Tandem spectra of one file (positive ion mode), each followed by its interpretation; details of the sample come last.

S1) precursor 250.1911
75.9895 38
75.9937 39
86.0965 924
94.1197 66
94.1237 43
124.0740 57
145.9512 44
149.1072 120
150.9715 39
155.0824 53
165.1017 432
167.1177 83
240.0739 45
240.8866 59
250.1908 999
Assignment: C14H24N3O+; most likely C14H23N3O as [M+H]+. No structure assigned. Estimated probability 0.82. It comes off at 96 s.
Peaks: m/z 86.0965 C5H12N+ (C9H12N2O lost); m/z 149.1072 C9H13N2+ (C5H11NO lost); m/z 165.1017 C9H13N2O+ (C5H11N lost); m/z 167.1177 C9H15N2O+ (C5H9N lost); m/z 250.1908 C14H24N3O+ (precursor)

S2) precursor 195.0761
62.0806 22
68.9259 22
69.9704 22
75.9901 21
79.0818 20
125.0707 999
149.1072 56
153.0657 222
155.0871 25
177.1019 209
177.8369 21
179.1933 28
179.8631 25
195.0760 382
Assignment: [M+H-H2O]+ of C9H12N2O4; a weak lead is O=C(O)CC1NC(=O)C2CCCN2C1=O or something close to it. This scan alone may not settle the call. Estimated probability 0.55. It comes off at 131 s.
Chance of each structure for C9H12N2O4 [M+H-H2O]+: O=C(O)CC1NC(=O)C2CCCN2C1=O (0.55); something else (0.45)
Peaks: m/z 125.0707 C6H9N2O+ (C3H2O2 lost); m/z 153.0657 C7H9N2O2+ (C2H2O lost); m/z 195.0760 C9H11N2O3+ (precursor)

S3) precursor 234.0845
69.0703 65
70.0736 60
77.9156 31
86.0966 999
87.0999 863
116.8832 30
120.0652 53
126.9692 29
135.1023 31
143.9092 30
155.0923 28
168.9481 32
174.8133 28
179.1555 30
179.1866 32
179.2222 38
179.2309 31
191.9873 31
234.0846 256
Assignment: C9H13N3NaO3+; most likely C9H13N3O3 as [M+Na]+. No structure assigned. Likely class: Carboxylic acids and derivatives. Another ion of the same compound would help confirm this. Estimated probability 0.87. It comes off at 103 s.
Peaks: m/z 69.0703 C5H9+ (C4H4N3NaO3 lost); m/z 86.0966 C5H12N+ (C4HN2NaO3 lost); m/z 120.0652 C4H10NO3+ (C5H3N2Na lost); m/z 234.0846 C9H13N3NaO3+ (precursor)

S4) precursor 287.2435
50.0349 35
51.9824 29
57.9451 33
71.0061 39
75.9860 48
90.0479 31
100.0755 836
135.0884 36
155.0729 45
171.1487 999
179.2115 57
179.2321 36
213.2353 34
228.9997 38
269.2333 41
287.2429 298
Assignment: [M+H]+ of C14H30N4O2; best candidate, uncertain: N1,N12-Diacetylspermine, CC(=O)NCCCNCCCCNCCCNC(C)=O. Likely class: Carboximidic acids and derivatives. Estimated probability 0.66. It comes off at 111 s.
Chance of each structure for C14H30N4O2 [M+H]+: N1,N12-Diacetylspermine, CC(=O)NCCCNCCCCNCCCNC(C)=O (0.66); something else (0.34)
Peaks: m/z 100.0755 C5H10NO+ (C9H21N3O lost); m/z 171.1487 C9H19N2O+ (C5H12N2O lost); m/z 269.2333 C14H29N4O+ (H2O lost); m/z 287.2429 C14H31N4O2+ (precursor)

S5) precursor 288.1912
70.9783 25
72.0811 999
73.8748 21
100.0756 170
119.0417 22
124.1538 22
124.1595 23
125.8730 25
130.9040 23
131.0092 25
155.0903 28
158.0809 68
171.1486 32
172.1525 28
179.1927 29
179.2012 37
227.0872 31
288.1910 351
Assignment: By mass alone: 158.0809 C7H12NO3+, 100.0756 C5H10NO+, 72.0811 C4H10N+. Formula candidates: C13H26N3O4+ (score 0.39, explains 45%). It comes off at 133 s.

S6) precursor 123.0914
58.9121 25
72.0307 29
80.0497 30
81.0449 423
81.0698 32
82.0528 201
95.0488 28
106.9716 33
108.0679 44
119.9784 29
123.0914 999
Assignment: C7H11N2+; most likely C7H10N2 as [M+H]+. No structure assigned. Estimated probability 0.72. It comes off at 82 s.
Peaks: m/z 80.0497 C5H6N+ (C2H5N lost); m/z 81.0449 C4H5N2+ (C3H6 lost); m/z 81.0698 C6H9+ (CH2N2 lost); m/z 108.0679 C6H8N2+•; m/z 123.0914 C7H11N2+ (precursor)

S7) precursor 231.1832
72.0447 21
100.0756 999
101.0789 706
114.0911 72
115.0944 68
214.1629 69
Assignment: By mass alone: 114.0911 C6H12NO+, 100.0756 C5H10NO+. It comes off at 92 s.

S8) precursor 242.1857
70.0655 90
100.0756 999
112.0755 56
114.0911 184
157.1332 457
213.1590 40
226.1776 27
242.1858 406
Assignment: C12H24N3O2+; most likely C12H23N3O2 as [M+H]+. No structure assigned. Likely class: Carboxylic acids and derivatives. Estimated probability 0.71. It comes off at 79 s.
Peaks: m/z 70.0655 C4H8N+ (C8H16N2O2 lost); m/z 100.0756 C5H10NO+ (C7H14N2O lost); m/z 112.0755 C6H10NO+ (C6H14N2O lost); m/z 114.0911 C6H12NO+ (C6H12N2O lost); m/z 157.1332 C8H17N2O+ (C4H7NO lost); m/z 213.1590 C11H21N2O2+ (CH3N lost); m/z 242.1858 C12H24N3O2+ (precursor)

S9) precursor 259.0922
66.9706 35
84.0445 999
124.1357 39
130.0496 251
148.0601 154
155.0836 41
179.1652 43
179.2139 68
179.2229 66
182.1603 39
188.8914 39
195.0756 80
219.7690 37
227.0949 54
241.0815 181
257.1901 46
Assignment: [M+H-H2O]+ of C10H16N2O7; a weak lead is Glu-glu, NC(CCC(=O)O)C(=O)NC(CCC(=O)O)C(=O)O or something close to it. Likely class: Carboxylic acids and derivatives. Estimated probability 0.51. It comes off at 96 s.
Chance of each structure: Glu-glu, NC(CCC(=O)O)C(=O)NC(CCC(=O)O)C(=O)O as [M+H-H2O]+ (0.51); PyroGlu-Glu, O=C(O)CCC(NC(=O)C1CCC(=O)N1)C(=O)O as [M+H]+ (0.17); .gamma.-Glutamyl-L-glutamic Acid, NC(CCC(=O)NC(CCC(=O)O)C(=O)O)C(=O)O as [M+H-H2O]+ (0.08); something else (0.24)
Peaks: m/z 84.0445 C4H6NO+ (C6H9NO5 lost); m/z 130.0496 C5H8NO3+ (C5H7NO3 lost); m/z 148.0601 C5H10NO4+ (C5H5NO2 lost); m/z 195.0756 C9H11N2O3+ (CH2O2 + H2O lost); m/z 241.0815 C10H13N2O5+ (H2O lost)

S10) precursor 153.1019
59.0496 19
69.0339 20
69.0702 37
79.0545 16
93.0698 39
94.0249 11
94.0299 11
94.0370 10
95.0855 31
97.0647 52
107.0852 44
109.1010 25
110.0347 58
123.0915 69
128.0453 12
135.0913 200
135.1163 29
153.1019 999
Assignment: C8H13N2O+; most likely C8H12N2O as [M+H]+. No structure assigned. Estimated probability 0.79. It comes off at 77 s.
Peaks: m/z 59.0496 C3H7O+ (C5H6N2 lost); m/z 69.0339 C4H5O+ (C4H8N2 lost); m/z 69.0702 C5H9+ (C3H4N2O lost); m/z 79.0545 C6H7+ (C2H6N2O lost); m/z 93.0698 C7H9+ (CH4N2O lost); m/z 95.0855 C7H11+ (CH2N2O lost); m/z 97.0647 C6H9O+ (C2H4N2 lost); m/z 123.0915 C7H11N2+ (CH2O lost); m/z 135.0913 C8H11N2+ (H2O lost); m/z 153.1019 C8H13N2O+ (precursor)

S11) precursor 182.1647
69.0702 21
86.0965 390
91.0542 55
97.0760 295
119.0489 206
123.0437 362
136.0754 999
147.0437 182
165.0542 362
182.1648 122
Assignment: Composition C10H20N3+; not identified further. Another ion of the same compound would help confirm this. Some main peaks are unassigned, so the spectrum may be mixed. It comes off at 83 s.

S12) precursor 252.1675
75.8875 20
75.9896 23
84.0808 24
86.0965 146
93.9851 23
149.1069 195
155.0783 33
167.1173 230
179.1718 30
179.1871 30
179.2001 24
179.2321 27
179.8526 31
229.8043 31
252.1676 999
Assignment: By mass alone: 86.0965 C5H12N+, 84.0808 C5H10N+. It comes off at 86 s.

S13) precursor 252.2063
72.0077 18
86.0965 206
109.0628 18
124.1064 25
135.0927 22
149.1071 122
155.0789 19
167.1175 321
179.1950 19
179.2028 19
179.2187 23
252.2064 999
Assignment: C14H26N3O+; most likely C14H25N3O as [M+H]+. No structure assigned. Estimated probability 0.80. It comes off at 83 s.
Peaks: m/z 86.0965 C5H12N+ (C9H14N2O lost); m/z 149.1071 C9H13N2+ (C5H13NO lost); m/z 167.1175 C9H15N2O+ (C5H11N lost); m/z 252.2064 C14H26N3O+ (precursor)

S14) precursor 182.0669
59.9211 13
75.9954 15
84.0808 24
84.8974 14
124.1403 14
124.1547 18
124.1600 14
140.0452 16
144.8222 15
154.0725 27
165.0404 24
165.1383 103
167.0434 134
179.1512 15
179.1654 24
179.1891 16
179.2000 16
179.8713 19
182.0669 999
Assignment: C6H8N5O2+; most likely C6H7N5O2 as [M+H]+. No structure assigned. It comes off at 133 s.

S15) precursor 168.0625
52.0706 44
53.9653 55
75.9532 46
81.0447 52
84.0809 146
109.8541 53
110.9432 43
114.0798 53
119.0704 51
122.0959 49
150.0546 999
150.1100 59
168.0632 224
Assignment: By mass alone: 119.0704 C5H11O3+, 84.0809 C5H10N+. It comes off at 130 s.

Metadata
Method: positive ionization, MS/MS, C18 HPLC-HRMS
Run type: pooled QC
Dataset: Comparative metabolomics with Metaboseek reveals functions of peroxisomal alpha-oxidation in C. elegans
